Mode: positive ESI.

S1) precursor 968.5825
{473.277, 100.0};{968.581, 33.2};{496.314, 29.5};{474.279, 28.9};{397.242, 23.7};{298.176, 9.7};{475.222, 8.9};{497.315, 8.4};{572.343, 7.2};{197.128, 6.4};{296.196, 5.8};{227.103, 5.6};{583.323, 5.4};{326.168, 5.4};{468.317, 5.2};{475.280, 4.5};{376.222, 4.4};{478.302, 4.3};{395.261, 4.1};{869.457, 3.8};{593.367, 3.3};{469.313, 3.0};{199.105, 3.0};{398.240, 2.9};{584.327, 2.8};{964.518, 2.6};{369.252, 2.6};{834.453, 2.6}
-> [M+H]+ of C49H77N9O11; a weak lead is CC(C)CC(NC(=O)C(Cc1ccccc1)NC(=O)C1CCCN1C(=O)C1CCCN1C(=O)C(NC(=O)C(NC(=O)C(NC(=O)C1CCCN1C(=O)C(N)C(C)O)C(C)C)C(C)C)C(C)C)C(=O)O or something close to it. Likely class: Polypeptides. (p = 0.50). Retention time: 5.0 min.
Peaks:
197.128 C10H17N2O2+
296.196 C15H26N3O3+
395.261 C15H35N6O6+
968.581 C49H78N9O11+ (precursor)
Ranked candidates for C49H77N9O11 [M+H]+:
CC(C)CC(NC(=O)C(Cc1ccccc1)NC(=O)C1CCCN1C(=O)C1CCCN1C(=O)C(NC(=O)C(NC(=O)C(NC(=O)C1CCCN1C(=O)C(N)C(C)O)C(C)C)C(C)C)C(C)C)C(=O)O 38%
none of these 62%

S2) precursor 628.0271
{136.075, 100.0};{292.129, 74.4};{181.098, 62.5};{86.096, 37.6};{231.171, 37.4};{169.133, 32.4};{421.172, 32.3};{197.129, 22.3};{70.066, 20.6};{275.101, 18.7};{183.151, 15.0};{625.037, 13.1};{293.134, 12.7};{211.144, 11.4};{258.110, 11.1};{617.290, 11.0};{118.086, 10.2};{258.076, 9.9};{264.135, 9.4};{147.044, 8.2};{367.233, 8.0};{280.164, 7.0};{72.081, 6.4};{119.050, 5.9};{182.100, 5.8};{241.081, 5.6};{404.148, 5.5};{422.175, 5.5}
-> Small ions: 118.086 C5H12NO2+, 86.096 C5H12N+, 72.081 C4H10N+, 70.066 C4H8N+. Possible markers: 86.096 (leucine or isoleucine immonium), 70.066 (proline immonium). Retention time: 5.0 min.

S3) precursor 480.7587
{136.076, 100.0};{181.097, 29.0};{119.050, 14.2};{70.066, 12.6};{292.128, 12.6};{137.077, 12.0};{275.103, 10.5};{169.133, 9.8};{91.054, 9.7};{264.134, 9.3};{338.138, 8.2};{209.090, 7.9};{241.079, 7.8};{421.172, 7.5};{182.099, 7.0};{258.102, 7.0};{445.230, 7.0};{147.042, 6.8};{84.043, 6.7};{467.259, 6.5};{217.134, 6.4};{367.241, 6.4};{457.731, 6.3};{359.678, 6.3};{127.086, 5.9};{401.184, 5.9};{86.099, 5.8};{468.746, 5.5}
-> Small ions: 136.076 C8H10NO+, 91.054 C7H7+. Possible markers: 136.076 (tyrosine immonium). Retention time: 5.0 min.

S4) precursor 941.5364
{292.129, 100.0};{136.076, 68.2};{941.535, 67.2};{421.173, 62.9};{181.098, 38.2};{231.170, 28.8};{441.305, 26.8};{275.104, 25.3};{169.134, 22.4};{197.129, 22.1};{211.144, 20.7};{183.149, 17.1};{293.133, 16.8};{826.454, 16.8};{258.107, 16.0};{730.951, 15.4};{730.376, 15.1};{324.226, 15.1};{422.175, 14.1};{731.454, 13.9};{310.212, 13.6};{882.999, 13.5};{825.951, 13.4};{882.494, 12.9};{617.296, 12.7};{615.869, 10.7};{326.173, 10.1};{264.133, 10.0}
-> Small ions: 169.134 C9H17N2O+. Retention time: 5.0 min.

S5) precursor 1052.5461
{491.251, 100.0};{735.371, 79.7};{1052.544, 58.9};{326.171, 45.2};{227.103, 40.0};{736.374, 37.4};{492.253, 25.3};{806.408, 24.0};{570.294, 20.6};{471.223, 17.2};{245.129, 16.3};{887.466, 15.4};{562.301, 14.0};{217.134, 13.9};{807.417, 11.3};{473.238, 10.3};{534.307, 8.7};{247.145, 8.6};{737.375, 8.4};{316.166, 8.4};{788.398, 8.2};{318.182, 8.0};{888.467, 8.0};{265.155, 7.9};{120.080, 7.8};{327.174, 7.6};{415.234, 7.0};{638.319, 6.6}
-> [M+H]+ of C55H73N9O12; a weak lead is CC(NC(=O)C(NC(=O)C(N)Cc1ccccc1)C(C)C)C(=O)N1CCCC1C(=O)NC(Cc1ccccc1)C(=O)N1CCCC1C(=O)NC(CCC(=O)O)C(=O)NC(C(=O)NC(Cc1ccccc1)C(=O)O)C(C)C or something close to it. (p = 0.67). Retention time: 5.1 min.
Peaks:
120.080 C8H10N+
217.134 C13H17N2O+
245.129 C14H17N2O2+
265.155 C14H21N2O3+
316.166 C17H22N3O3+
1052.544 C55H74N9O12+ (precursor)
Ranked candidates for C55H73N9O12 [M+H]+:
CC(NC(=O)C(NC(=O)C(N)Cc1ccccc1)C(C)C)C(=O)N1CCCC1C(=O)NC(Cc1ccccc1)C(=O)N1CCCC1C(=O)NC(CCC(=O)O)C(=O)NC(C(=O)NC(Cc1ccccc1)C(=O)O)C(C)C 67%
none of these 33%

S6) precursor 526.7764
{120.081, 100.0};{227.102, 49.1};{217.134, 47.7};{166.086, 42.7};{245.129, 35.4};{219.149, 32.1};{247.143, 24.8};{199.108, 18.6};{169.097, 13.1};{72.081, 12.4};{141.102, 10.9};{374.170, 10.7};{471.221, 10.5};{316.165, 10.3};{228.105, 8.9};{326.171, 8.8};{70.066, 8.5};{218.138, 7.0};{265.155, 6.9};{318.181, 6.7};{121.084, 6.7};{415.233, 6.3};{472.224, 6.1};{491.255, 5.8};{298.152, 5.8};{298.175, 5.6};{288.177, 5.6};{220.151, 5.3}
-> Small ions: 141.102 C7H13N2O+, 120.081 C8H10N+, 72.081 C4H10N+, 70.066 C4H8N+. Possible markers: 120.081 (phenylalanine immonium). Retention time: 5.1 min.

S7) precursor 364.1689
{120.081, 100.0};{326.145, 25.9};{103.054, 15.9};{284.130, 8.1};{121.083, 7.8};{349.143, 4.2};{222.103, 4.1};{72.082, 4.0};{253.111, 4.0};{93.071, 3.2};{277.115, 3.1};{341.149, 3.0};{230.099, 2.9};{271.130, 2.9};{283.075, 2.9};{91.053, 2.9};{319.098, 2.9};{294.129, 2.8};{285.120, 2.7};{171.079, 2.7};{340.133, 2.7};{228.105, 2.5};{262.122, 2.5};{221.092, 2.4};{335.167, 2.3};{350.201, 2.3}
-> Small ions: 120.081 C8H10N+, 103.054 C8H7+. Possible markers: 120.081 (phenylalanine immonium). Candidate ion formulas, none certain: C18H26N3O3S+ 0.18. Retention time: 5.1 min.

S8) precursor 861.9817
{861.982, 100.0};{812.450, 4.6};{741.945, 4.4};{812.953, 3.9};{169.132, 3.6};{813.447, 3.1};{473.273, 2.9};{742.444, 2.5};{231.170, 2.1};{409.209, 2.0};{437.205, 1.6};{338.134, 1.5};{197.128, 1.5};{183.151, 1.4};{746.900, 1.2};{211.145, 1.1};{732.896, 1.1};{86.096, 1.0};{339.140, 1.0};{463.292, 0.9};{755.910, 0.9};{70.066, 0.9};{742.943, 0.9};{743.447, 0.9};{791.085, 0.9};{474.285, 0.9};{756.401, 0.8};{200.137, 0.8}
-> Small ions: 86.096 C5H12N+. Possible markers: 86.096 (leucine or isoleucine immonium). Retention time: 5.2 min.

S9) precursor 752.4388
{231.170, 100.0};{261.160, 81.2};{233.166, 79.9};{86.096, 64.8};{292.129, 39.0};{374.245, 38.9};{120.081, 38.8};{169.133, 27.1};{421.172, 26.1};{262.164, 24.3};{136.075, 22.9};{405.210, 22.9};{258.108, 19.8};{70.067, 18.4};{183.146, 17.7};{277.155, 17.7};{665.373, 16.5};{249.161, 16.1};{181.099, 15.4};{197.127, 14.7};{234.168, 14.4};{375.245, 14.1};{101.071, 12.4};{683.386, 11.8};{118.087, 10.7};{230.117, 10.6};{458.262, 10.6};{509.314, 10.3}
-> Small ions: 120.081 C8H10N+, 118.087 C5H12NO2+, 101.071 C4H9N2O+, 86.096 C5H12N+. Possible markers: 120.081 (phenylalanine immonium), 86.096 (leucine or isoleucine immonium). Retention time: 5.4 min.

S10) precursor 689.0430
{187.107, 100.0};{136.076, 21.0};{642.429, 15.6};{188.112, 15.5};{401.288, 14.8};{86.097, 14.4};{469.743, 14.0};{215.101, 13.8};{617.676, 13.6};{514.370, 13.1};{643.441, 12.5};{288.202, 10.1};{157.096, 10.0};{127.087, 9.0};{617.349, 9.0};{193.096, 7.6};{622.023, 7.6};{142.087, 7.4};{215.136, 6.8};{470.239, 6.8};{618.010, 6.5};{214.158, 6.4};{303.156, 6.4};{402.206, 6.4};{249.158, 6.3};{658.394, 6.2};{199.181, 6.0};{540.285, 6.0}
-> Small ions: 136.076 C8H10NO+, 127.087 C6H11N2O+, 86.097 C5H12N+. Possible markers: 136.076 (tyrosine immonium). Retention time: 5.4 min.

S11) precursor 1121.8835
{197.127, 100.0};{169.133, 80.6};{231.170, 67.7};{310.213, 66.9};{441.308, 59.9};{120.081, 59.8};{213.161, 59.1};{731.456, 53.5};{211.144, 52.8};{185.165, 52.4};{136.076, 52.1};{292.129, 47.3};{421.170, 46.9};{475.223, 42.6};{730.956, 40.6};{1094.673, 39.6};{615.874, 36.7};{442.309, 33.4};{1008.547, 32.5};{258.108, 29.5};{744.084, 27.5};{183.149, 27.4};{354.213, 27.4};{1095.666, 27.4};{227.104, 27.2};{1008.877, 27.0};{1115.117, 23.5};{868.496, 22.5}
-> Small ions: 136.076 C8H10NO+, 120.081 C8H10N+. Possible markers: 136.076 (tyrosine immonium), 120.081 (phenylalanine immonium). Retention time: 5.5 min.

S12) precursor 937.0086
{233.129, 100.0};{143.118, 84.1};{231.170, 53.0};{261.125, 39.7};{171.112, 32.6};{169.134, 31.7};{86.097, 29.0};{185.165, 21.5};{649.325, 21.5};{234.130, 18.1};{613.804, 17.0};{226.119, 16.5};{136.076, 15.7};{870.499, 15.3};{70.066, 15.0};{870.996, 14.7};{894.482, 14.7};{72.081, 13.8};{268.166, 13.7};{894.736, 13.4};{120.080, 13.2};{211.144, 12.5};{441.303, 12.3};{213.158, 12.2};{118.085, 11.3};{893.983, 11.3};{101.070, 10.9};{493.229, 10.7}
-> Small ions: 169.134 C9H17N2O+, 143.118 C7H15N2O+, 136.076 C8H10NO+, 120.080 C8H10N+, 101.070 C4H9N2O+, 86.097 C5H12N+, 72.081 C4H10N+, 70.066 C4H8N+. Possible markers: 136.076 (tyrosine immonium), 86.097 (leucine or isoleucine immonium), 70.066 (proline immonium). Retention time: 5.5 min.

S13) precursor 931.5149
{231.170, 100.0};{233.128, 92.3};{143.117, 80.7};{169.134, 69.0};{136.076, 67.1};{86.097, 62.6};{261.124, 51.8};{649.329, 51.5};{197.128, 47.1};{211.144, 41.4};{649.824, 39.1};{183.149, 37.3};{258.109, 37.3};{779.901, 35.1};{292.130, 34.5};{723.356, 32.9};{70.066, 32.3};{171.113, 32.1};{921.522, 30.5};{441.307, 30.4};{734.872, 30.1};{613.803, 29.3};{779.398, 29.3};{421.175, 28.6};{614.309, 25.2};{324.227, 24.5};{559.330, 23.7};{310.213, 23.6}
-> Small ions: 169.134 C9H17N2O+, 136.076 C8H10NO+, 86.097 C5H12N+. Possible markers: 136.076 (tyrosine immonium), 86.097 (leucine or isoleucine immonium). Retention time: 5.5 min.

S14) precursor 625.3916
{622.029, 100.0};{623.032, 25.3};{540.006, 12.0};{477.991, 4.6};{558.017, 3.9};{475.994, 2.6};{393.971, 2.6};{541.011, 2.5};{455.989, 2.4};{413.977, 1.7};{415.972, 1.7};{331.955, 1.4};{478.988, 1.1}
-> Ion formula probably C32H58NaO10+. This ion alone may not settle the call. Much of the strong signal is not assigned to this ion. Retention time: 7.4 min.

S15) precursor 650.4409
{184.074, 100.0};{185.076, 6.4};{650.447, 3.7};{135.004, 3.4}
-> Likely the lipid PS O-27:1 (C33H64NO9P, [M+H]+). (p = 0.80). Retention time: 8.1 min.
Peaks:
184.074 C12H10NO+

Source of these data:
Source given for the study: food metagenome
Instrument: maXis
Preparation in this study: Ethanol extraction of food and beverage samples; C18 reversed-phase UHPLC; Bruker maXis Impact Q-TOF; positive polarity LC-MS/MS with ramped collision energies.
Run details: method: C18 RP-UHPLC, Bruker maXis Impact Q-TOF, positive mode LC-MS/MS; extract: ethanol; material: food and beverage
Dataset: Global Foodomics dataset 3500
